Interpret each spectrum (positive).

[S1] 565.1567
strong (>30%): 433.114 [C21H21O10+] 565.155 [C26H29O14+ precursor] 313.071 [C17H13O6+] 283.060 [C16H11O5+]
medium (5-30%): 415.104 434.117 337.072 397.093 314.076 284.068
[M+H]+ of C26H28O14; a weak lead is O=c1cc(-c2ccc(O)cc2)oc2c(C3OC(CO)C(O)C(O)C3OC3OC(CO)C(O)C3O)c(O)cc(O)c12 or something close to it. Class: Flavonoids. Estimated probability 0.52. RT = 2.1 min.
Structure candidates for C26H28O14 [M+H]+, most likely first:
  Isovitexin 2''-O-arabinoside, O=c1cc(-c2ccc(O)cc2)oc2cc(O)c(C3OC(CO)C(O)C(O)C3OC3OCC(O)C(O)C3O)c(O)c12 10%
  O=c1cc(-c2ccc(O)cc2)oc2c(C3OC(CO)C(O)C(O)C3OC3OCC(O)C(O)C3O)c(O)cc(O)c12 6%
  O=c1cc(-c2ccc(O)cc2)oc2c(C3OC(CO)C(O)C(O)C3OC3OC(CO)C(O)C3O)c(O)cc(O)c12 4%
  not listed 80%

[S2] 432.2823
strong (>30%): 415.255 [C18H39O10+ loss of NH3] 416.256
medium (5-30%): 432.285 133.083 85.024 221.134 89.060 [C4H9O2+ (*CCOCCO)] 131.069 [C6H11O3+] 265.170 177.108
Likely Nonaethylene glycol, OCCOCCOCCOCCOCCOCCOCCOCCOCCO (C18H38O10, [M+NH4]+). A better scan would help confirm this. Estimated probability 0.80. RT = 1.9 min.
Structure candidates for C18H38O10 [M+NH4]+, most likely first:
  Nonaethylene glycol, OCCOCCOCCOCCOCCOCCOCCOCCOCCO 80%
  not listed 20%

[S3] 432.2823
strong (>30%): 415.255 [C18H39O10+ loss of NH3] 432.282 [C18H42NO10+ precursor]
medium (5-30%): 89.056 133.082 416.263 177.111 [C8H17O4+ (*CCOCCOCCOCCO)] 221.141 417.256
weak (<5%): 416.123 327.208
Likely Nonaethylene glycol, OCCOCCOCCOCCOCCOCCOCCOCCOCCO (C18H38O10, [M+NH4]+). A better scan would help confirm this. Estimated probability 0.81. RT = 2.0 min.
Structure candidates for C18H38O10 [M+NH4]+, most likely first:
  Nonaethylene glycol, OCCOCCOCCOCCOCCOCCOCCOCCOCCO 81%
  not listed 19%

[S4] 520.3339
strong (>30%): 503.308 [C22H47O12+ loss of NH3] 520.336 [C22H50NO12+ precursor] 133.083 504.314
medium (5-30%): 89.054 177.112 [C8H17O4+ (*CCOCCOCCOCCO)] 239.147 [C10H23O6+ (*OCCOCCOCCOCCOCCO)] 107.066 207.102 [C12H15O3+] 458.093
Likely undecaethylene glycol, OCCOCCOCCOCCOCCOCCOCCOCCOCCOCCOCCO (C22H46O12, [M+NH4]+). A better scan would help confirm this. Estimated probability 0.83. RT = 2.3 min.
Structure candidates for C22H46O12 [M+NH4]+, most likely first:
  undecaethylene glycol, OCCOCCOCCOCCOCCOCCOCCOCCOCCOCCOCCO 83%
  not listed 17%

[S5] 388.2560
strong (>30%): 371.229 [C16H35O9+ loss of NH3]
medium (5-30%): 133.084 89.057 388.260 207.139 [C13H19O2+] 372.229 221.141 327.202 [C14H31O8+ loss of C2H7NO] 177.112 [C8H17O4+] 145.029 [C9H5O2+]
[M+NH4]+ of C16H34O9; a weak lead is Octaethylene glycol, OCCOCCOCCOCCOCCOCCOCCOCCO or something close to it. Class: Organooxygen compounds. Estimated probability 0.67. RT = 1.8 min.
Structure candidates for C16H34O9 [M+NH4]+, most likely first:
  Octaethylene glycol, OCCOCCOCCOCCOCCOCCOCCOCCO 42%
  not listed 58%

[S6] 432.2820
strong (>30%): 415.254 [C18H39O10+ loss of NH3] 432.280 [C18H42NO10+ precursor]
medium (5-30%): 133.086 [C6H13O3+ (*CCOCCOCCO)] 89.056 416.262 177.111 [C8H17O4+ (*CCOCCOCCOCCO)] 288.101 371.211 221.136 [C10H21O5+ (*CCOCCOCCOCCOCCO)]
weak (<5%): 265.170
Likely Nonaethylene glycol, OCCOCCOCCOCCOCCOCCOCCOCCOCCO (C18H38O10, [M+NH4]+). Class: Organooxygen compounds. Estimated probability 0.82. RT = 2.0 min.
Structure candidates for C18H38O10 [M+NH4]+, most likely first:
  Nonaethylene glycol, OCCOCCOCCOCCOCCOCCOCCOCCOCCO 82%
  not listed 18%

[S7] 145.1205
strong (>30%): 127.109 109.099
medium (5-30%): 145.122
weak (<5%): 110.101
Mass differences fit H2O to 127.109, 2 H2O to 109.099. RT = 2.0 min

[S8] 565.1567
strong (>30%): 433.116 313.074 [C10H17O11+] 565.158 [C26H29O14+ precursor] 283.059 [C16H11O5+]
medium (5-30%): 415.108 [C14H23O14+] 434.118 177.054 [C10H9O3+] 314.075 337.070 [C19H13O6+] 397.084
Ion formula C26H29O14+; adduct and structure open. Estimated probability 1.00. RT = 2.0 min

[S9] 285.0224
strong (>30%): 156.009
medium (5-30%): 92.048 [C6H6N+ (*c1ccc(N)cc1)] 103.074 200.879 108.042 177.067 [C9H9N2O2+] 239.029 94.064 [C6H8N+ (*c1ccc(N)cc1)] 157.016 222.046
Likely Sulfachloropyridazine, Nc1ccc(S(=O)(=O)Nc2ccc(Cl)nn2)cc1 (C10H9ClN4O2S, [M+H]+). Estimated probability 0.86. RT = 2.1 min.
Structure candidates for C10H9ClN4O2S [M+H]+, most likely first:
  Sulfachloropyridazine, Nc1ccc(S(=O)(=O)Nc2ccc(Cl)nn2)cc1 86%
  Sulfaclozine, Nc1ccc(S(=O)(=O)Nc2cncc(Cl)n2)cc1 4%
  not listed 10%

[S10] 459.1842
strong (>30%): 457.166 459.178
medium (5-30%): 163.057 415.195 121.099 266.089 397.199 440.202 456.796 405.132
Mass differences fit CO2 to 415.195. RT = 1.9 min

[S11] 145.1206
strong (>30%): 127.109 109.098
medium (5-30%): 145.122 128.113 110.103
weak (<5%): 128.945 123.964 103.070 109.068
Mass differences fit H2O to 127.109, 2 H2O to 109.098. RT = 1.9 min

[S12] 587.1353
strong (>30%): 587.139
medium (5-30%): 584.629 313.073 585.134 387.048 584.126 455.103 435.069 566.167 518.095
Ion formula C26H28NaO14+; adduct and structure open. A better scan would help confirm this. RT = 2.3 min

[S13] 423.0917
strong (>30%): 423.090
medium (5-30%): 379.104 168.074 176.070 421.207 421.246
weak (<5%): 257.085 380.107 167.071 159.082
Best ion formula, uncertain: C17H20NaO11+. A better scan would help confirm this. RT = 2.3 min

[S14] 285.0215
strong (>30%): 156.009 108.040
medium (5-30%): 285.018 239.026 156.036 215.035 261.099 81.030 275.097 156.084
[M+H]+ of C10H9ClN4O2S; a weak lead is Sulfachloropyridazine, Nc1ccc(S(=O)(=O)Nc2ccc(Cl)nn2)cc1 or something close to it. Class: Benzene and substituted derivatives. Estimated probability 0.60. RT = 2.1 min.
Structure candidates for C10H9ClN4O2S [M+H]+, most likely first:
  Sulfachloropyridazine, Nc1ccc(S(=O)(=O)Nc2ccc(Cl)nn2)cc1 39%
  Sulfaclozine, Nc1ccc(S(=O)(=O)Nc2cncc(Cl)n2)cc1 13%
  not listed 48%

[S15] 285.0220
strong (>30%): 156.010 [C6H6NO2S+] 285.024
medium (5-30%): 108.041 245.048 130.012
weak (<5%): 177.010 [C8H5N2OS+] 263.059 109.044 175.006 94.061
[M+H]+ of C10H9ClN4O2S; best candidate, uncertain: Sulfaclozine, Nc1ccc(S(=O)(=O)Nc2cncc(Cl)n2)cc1. Class: Benzene and substituted derivatives. Estimated probability 0.58. RT = 2.2 min.
Structure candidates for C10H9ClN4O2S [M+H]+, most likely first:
  Sulfaclozine, Nc1ccc(S(=O)(=O)Nc2cncc(Cl)n2)cc1 58%
  Sulfachloropyridazine, Nc1ccc(S(=O)(=O)Nc2ccc(Cl)nn2)cc1 26%
  sulfachlorpyrazine, Nc1ccc(S(=O)(=O)Nc2cnc(Cl)cn2)cc1 3%
  not listed 13%

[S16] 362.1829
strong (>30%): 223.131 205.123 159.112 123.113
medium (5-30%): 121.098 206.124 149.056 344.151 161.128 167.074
Best ion formula, uncertain: C16H28NO8+. Another ion of the same compound would help confirm this. RT = 1.8 min

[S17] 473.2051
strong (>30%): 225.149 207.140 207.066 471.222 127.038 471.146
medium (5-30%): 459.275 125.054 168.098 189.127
Best ion formula, uncertain: C22H33O11+. A better scan would help confirm this. RT = 2.1 min

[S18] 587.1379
strong (>30%): 587.139 [C26H28NaO14+ precursor]
medium (5-30%): 313.071 437.090 283.056 456.107 584.122 387.045 405.050 455.091 [C21H20NaO10+] 584.619
Best ion formula, uncertain: C26H28NaO14+. A better scan would help confirm this. Estimated probability 0.82. RT = 2.3 min

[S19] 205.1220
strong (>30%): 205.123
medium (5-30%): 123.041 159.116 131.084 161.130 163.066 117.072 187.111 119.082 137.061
Ion formula C13H17O2+; adduct and structure open. RT = 1.8 min

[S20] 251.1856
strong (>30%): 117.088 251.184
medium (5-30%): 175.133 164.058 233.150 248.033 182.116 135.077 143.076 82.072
Best ion formula, uncertain: C12H27O5+. A better scan would help confirm this. Some main peaks are unassigned, so the spectrum may be mixed. RT = 2.3 min

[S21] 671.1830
strong (>30%): 347.079 [C10H19O13+]
medium (5-30%): 332.053 348.082 145.047 302.040 207.090 289.052 [C11H13O9+] 423.118
weak (<5%): 349.086 122.106
[M+H]+ of C29H34O18; a weak lead is COc1cc(-c2oc3cc(O)c(OC)c(O)c3c(=O)c2OC2OC(CO)C(O)C(O)C2OC2OC(CO)C(O)C(O)C2O)ccc1O or something close to it. Estimated probability 0.51. RT = 2.2 min.
Structure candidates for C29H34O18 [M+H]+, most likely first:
  COc1cc(-c2oc3cc(O)c(OC)c(O)c3c(=O)c2OC2OC(COC3OC(CO)C(O)C(O)C3O)C(O)C(O)C2O)ccc1O 7%
  COc1cc(-c2oc3cc(O)c(OC)c(O)c3c(=O)c2OC2OC(CO)C(O)C(O)C2OC2OC(CO)C(O)C(O)C2O)ccc1O 5%
  not listed 88%

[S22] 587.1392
strong (>30%): 587.138 [C26H28NaO14+ precursor]
medium (5-30%): 455.095 405.053 [C20H14NaO8+] 456.098 388.037 565.167 387.044 347.079 [C10H19O13+] 283.059 417.048
Best ion formula, uncertain: C26H28NaO14+. A better scan would help confirm this. Estimated probability 0.82. RT = 2.2 min.
Structure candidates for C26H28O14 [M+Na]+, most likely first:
  Isovitexin 2''-O-arabinoside, O=c1cc(-c2ccc(O)cc2)oc2cc(O)c(C3OC(CO)C(O)C(O)C3OC3OCC(O)C(O)C3O)c(O)c12 13%
  O=c1cc(-c2ccc(O)cc2)oc2c(C3OC(CO)C(O)C(O)C3OC3OC(CO)C(O)C3O)c(O)cc(O)c12 6%
  O=c1cc(-c2ccc(O)cc2)oc2c(C3OC(CO)C(O)C(O)C3OC3OCC(O)C(O)C3O)c(O)cc(O)c12 4%
  O=c1cc(-c2ccc(O)cc2)oc2c(C3OC(CO)C(OC4OCC(O)C(O)C4O)C(O)C3O)c(O)cc(O)c12 3%
  not listed 74%

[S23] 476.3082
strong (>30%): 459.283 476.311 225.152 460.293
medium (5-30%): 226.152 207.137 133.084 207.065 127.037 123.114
Mass differences fit NH3 to 459.283. Candidate ion formulas, none certain: C24H43N3NaO5+ (80% of fragment height). RT = 2.1 min

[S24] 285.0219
strong (>30%): 285.023 156.009
medium (5-30%): 108.041 157.015 97.100 231.242 246.077 101.053 158.005 173.022
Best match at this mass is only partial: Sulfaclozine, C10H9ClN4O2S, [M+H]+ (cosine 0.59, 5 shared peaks). RT = 2.3 min

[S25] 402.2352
strong (>30%): 385.209 [C20H30N2NaO4+ loss of NH3] 133.084 103.036 89.056
medium (5-30%): 402.236 [C20H33N3NaO4+ precursor] 386.209 207.122 177.053 163.099 177.108
Best ion formula, uncertain: C20H33N3NaO4+. Estimated probability 0.68. RT = 1.8 min

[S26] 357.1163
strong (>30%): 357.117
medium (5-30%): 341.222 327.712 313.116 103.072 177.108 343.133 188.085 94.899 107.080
Ion formula C14H22NaO9+; adduct and structure open. Another ion of the same compound would help confirm this. RT = 2.0 min

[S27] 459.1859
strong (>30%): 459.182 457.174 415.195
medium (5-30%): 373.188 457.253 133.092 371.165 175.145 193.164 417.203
Mass differences fit CO2 to 415.195. RT = 2.1 min

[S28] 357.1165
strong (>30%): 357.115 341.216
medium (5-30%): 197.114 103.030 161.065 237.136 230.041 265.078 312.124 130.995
Best ion formula, uncertain: C16H21O9+. Possibly formed in the source. RT = 1.9 min

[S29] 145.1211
strong (>30%): 127.110 [C8H15O+ loss of H2O] 109.100 [C8H13+ loss of 2 H2O] 145.119
medium (5-30%): 86.063 110.101 89.039 128.112
weak (<5%): 112.097
Likely formula C8H16O2 ([M+H]+, ion C8H17O2+). Estimated probability 0.85. RT = 1.9 min.
Structure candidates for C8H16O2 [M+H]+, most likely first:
  Tetrahydro-2,5-dimethyl-2H-pyranmethanol, CC1CCC(C)(CO)OC1 13%
  not listed 87%

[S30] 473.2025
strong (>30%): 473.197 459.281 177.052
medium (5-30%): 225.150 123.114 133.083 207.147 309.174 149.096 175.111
Best ion formula, uncertain: C22H33O11+. A better scan would help confirm this. Some main peaks are unassigned, so the spectrum may be mixed. RT = 2.1 min

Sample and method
Source: Citrus sinensis
MS platform: maXis 4G
Run details: material: leaf; extract: ethanol (100%)
Project: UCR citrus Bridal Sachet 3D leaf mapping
